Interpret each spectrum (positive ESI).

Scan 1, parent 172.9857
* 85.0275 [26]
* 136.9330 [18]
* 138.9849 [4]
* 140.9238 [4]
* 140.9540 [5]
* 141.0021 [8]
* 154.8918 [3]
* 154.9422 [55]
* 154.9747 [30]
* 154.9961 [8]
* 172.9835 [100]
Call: Likely inorganic or metal-containing ion. Estimated probability 0.80. Retention time: 257 s.

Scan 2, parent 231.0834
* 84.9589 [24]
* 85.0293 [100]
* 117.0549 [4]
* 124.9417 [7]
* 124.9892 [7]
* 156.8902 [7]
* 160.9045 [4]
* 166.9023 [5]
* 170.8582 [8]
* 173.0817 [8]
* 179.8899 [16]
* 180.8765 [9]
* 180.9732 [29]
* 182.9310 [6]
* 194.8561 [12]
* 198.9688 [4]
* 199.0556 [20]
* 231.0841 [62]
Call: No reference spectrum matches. No confident formula. Mass differences fit CH4O to 199.0556. Retention time: 258 s.

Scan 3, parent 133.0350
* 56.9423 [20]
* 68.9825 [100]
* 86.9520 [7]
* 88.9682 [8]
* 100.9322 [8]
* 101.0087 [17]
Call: Probably not a sample metabolite as such: magnesium adduct ion, MgC3H9O4+. Estimated probability 0.74. Retention time: 260 s.

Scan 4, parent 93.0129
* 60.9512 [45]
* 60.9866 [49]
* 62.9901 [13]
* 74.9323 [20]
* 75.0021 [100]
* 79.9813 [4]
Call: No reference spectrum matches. No confident formula. Mass differences fit H2O to 75.0021, CH4O to 60.9866. Retention time: 262 s.

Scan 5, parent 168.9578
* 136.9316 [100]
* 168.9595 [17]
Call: Likely inorganic or metal-containing ion. Estimated probability 0.80. Retention time: 264 s.

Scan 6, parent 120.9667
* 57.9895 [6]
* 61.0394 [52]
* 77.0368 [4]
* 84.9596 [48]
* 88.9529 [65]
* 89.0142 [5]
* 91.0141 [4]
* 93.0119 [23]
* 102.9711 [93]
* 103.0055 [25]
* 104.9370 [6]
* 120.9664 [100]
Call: Likely inorganic or metal-containing ion. Estimated probability 0.80. Retention time: 265 s.

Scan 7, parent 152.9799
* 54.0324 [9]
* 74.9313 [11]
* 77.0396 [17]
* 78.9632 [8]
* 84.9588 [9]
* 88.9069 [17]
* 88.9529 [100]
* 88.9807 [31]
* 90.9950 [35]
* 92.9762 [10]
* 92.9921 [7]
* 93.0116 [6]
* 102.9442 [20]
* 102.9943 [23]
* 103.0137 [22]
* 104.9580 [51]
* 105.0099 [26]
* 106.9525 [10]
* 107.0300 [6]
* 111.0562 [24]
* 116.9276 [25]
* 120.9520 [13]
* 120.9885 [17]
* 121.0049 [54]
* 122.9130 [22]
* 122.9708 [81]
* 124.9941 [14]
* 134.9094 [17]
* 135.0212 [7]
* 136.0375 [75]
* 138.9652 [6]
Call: Likely inorganic or metal-containing ion. This scan alone may not settle the call. Estimated probability 0.78. Retention time: 267 s.

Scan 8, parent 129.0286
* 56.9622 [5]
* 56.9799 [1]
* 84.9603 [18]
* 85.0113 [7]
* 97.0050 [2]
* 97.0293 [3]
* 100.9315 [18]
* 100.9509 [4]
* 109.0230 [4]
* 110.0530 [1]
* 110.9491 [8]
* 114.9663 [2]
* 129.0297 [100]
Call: Likely inorganic or metal-containing ion. Estimated probability 0.80. Retention time: 269 s.

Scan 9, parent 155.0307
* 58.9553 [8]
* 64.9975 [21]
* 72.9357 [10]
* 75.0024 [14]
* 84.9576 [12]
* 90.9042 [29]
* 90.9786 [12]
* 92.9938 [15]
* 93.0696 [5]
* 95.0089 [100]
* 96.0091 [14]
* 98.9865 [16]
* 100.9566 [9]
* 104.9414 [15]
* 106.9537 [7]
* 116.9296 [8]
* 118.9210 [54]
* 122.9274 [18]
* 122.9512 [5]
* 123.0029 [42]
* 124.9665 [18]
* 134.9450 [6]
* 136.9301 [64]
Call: Likely inorganic or metal-containing ion. This scan alone may not settle the call. Estimated probability 0.76. Retention time: 269 s.

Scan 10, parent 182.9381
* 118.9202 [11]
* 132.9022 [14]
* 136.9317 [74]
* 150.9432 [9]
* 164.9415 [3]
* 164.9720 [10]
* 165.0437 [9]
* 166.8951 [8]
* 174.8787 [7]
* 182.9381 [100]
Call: Likely inorganic or metal-containing ion. Estimated probability 0.80. Retention time: 271 s.

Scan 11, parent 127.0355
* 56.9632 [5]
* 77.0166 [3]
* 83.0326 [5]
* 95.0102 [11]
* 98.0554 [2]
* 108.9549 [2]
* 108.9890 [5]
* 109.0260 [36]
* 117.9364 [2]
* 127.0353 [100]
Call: Probably not a sample metabolite as such: magnesium adduct ion, MgC3H7N2O2+. This scan alone may not settle the call. Estimated probability 0.51. Retention time: 277 s.

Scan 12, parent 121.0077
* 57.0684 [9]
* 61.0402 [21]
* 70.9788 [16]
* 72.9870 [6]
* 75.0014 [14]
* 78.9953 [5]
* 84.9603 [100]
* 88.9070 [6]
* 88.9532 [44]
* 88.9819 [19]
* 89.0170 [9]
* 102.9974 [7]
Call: Likely inorganic or metal-containing ion. This scan alone may not settle the call. Estimated probability 0.74. Retention time: 277 s.

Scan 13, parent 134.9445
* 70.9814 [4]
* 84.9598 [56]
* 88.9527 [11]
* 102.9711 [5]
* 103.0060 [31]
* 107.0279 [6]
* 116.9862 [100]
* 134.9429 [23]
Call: Likely inorganic or metal-containing ion. Estimated probability 0.80. Retention time: 277 s.

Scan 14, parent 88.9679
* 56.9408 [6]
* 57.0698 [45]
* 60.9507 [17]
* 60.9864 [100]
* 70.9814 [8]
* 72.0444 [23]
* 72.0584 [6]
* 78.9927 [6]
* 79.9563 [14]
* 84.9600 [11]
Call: Likely inorganic or metal-containing ion. Estimated probability 0.80. Retention time: 278 s.

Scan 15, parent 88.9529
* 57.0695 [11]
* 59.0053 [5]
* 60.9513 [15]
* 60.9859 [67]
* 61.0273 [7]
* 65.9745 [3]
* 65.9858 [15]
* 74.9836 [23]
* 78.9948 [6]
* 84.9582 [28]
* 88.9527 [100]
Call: Likely inorganic or metal-containing ion. Estimated probability 0.80. Retention time: 281 s.

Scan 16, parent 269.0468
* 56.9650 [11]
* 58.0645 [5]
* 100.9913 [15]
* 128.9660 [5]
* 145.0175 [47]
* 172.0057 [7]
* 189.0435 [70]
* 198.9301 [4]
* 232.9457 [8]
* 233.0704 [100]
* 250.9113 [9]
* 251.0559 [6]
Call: Likely metal adduct ion. Estimated probability 0.69. Retention time: 281 s.

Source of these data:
Source: Mus musculus
Instrument: 6545 Q-TOF LC/MS
Preparation in this study: BALF extracted with chloroform-methanol-water (1:3:1); LC-MS/MS on Agilent 6545 Q-TOF, Poroshell 120 SB-C18 column (2.1 x 100 mm, 2.7 um), positive electrospray.
Latitude and longitude as deposited: 40.00 N, 83.02 W
Treatment: LPS, no vesicle treatment
Health: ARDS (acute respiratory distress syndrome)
Material: bronchoalveolar lavage fluid
Extract: chloroform-methanol-water (1:3:1)
Data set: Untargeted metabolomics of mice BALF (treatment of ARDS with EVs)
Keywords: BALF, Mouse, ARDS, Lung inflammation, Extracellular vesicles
